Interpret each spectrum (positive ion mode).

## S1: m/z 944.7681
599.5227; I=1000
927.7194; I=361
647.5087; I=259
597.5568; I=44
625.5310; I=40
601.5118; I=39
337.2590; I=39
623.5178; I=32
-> Ion formula C61H102NO6+; adduct and structure open. Eluted at 26.4 min.

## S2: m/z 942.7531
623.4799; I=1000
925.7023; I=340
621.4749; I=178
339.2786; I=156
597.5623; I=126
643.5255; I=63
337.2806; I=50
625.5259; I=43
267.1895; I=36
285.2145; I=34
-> Tentative composition C61H100NO6+. A better scan would help confirm this. Eluted at 26.1 min.

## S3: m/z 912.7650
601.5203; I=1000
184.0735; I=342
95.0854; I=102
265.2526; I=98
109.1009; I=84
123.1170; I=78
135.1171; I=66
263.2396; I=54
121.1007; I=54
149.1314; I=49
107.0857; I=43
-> Low-mass fragments fit 135.1171 C10H15+, 123.1170 C9H15+, 109.1009 C8H13+, 95.0854 C7H11+. No formula scored well. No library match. Eluted at 26.3 min.

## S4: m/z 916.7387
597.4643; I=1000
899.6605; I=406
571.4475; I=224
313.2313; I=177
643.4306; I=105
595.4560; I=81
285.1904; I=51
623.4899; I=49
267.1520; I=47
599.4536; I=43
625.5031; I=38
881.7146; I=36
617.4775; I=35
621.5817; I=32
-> Tentative composition C59H98NO6+. Eluted at 26.2 min.

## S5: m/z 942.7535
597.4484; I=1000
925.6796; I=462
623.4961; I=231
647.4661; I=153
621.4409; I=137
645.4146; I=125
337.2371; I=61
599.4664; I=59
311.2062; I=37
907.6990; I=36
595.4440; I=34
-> Tentative composition C61H100NO6+. Eluted at 26.0 min.

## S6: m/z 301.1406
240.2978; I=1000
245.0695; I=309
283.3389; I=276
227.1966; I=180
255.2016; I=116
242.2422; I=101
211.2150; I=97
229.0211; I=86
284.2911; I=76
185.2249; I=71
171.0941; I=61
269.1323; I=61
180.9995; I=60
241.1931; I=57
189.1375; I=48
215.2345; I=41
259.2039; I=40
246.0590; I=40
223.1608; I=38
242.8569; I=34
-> Tentative composition C16H22NaO4+. A better scan would help confirm this. Some main peaks are unassigned, so the spectrum may be mixed. Eluted at 26.2 min.

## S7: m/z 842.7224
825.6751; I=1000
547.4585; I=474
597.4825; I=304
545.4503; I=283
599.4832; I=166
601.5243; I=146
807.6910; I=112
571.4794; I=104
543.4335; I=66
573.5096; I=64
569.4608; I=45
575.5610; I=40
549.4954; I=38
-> Tentative composition C53H96NO6+. Some main peaks are unassigned, so the spectrum may be mixed. Eluted at 26.4 min.

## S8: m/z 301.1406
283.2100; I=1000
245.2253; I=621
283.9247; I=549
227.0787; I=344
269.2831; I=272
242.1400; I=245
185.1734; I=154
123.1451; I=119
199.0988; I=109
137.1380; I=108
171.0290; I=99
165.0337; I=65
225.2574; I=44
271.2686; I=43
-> Ion formula C16H22NaO4+; adduct and structure open. This ion alone may not settle the call. Some main peaks are unassigned, so the spectrum may be mixed. Eluted at 26.0 min.

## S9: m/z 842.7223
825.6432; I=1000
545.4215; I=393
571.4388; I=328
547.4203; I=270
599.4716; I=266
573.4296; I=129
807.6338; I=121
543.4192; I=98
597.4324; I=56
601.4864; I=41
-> Ion formula C53H96NO6+; adduct and structure open. A better scan would help confirm this. Eluted at 26.2 min.

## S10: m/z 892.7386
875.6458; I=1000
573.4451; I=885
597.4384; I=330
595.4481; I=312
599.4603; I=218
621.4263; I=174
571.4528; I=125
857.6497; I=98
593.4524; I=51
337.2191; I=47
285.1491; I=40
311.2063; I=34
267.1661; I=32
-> Ion formula C57H98NO6+; adduct and structure open. A better scan would help confirm this. Some main peaks are unassigned, so the spectrum may be mixed. Eluted at 26.1 min.

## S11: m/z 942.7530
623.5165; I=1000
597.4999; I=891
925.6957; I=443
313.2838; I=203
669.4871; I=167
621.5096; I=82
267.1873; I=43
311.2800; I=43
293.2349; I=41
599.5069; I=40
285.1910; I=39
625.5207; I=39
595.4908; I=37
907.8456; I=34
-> Tentative composition C61H100NO6+. Eluted at 26.3 min.

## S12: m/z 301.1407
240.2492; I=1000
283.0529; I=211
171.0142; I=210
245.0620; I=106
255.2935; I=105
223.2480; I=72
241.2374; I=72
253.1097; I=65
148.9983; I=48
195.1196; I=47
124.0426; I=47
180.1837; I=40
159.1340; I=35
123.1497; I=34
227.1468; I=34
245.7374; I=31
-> Tentative composition C16H22NaO4+. A better scan would help confirm this. Some main peaks are unassigned, so the spectrum may be mixed. Eluted at 26.3 min.

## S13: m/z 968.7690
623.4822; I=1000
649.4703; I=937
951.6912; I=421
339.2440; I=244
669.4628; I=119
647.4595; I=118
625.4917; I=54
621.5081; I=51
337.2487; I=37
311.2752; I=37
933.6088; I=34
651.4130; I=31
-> Tentative composition C63H102NO6+. Likely class: Glycerolipids. (p = 0.80). Eluted at 26.4 min.
Peaks: 621.5081 = C38H69O6+ | 623.4822 = C44H63O2+ | 649.4703 = C41H63NO5+•

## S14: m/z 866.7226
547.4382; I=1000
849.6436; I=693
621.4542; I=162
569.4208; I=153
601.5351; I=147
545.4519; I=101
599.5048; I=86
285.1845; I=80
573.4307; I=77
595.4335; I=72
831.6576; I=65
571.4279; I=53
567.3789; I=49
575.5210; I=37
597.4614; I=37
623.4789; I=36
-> Tentative composition C55H96NO6+. Likely class: Glycerolipids. (p = 0.87). Eluted at 26.2 min.
Peaks: 285.1845 = C19H25O2+ | 547.4382 = C37H57NO2+• | 569.4208 = C36H57O5+ | 599.5048 = C39H67O4+ | 601.5351 = C43H69O+

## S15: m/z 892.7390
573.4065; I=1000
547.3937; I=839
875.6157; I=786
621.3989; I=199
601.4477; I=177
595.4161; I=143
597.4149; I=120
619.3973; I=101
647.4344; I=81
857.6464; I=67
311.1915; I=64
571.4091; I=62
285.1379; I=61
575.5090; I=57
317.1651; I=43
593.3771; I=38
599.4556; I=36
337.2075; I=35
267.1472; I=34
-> Ion formula C57H98NO6+; adduct and structure open. A better scan would help confirm this. Some main peaks are unassigned, so the spectrum may be mixed. Eluted at 26.3 min.

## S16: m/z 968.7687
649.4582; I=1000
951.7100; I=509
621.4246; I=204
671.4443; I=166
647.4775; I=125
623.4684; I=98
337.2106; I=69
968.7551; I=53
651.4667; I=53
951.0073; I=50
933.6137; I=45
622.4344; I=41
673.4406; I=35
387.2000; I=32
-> Tentative composition C63H102NO6+. Some main peaks are unassigned, so the spectrum may be mixed. Eluted at 26.1 min.

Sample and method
Sample origin: Homo sapiens
Mass spectrometer: LTQ Velos ETD
Study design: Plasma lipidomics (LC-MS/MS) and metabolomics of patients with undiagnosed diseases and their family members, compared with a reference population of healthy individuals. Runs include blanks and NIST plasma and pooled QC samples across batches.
Run details: method: LC-MS/MS lipidomics, positive mode; material: blood plasma; clinical group: undiagnosed disease network participant (proband or relative)
Data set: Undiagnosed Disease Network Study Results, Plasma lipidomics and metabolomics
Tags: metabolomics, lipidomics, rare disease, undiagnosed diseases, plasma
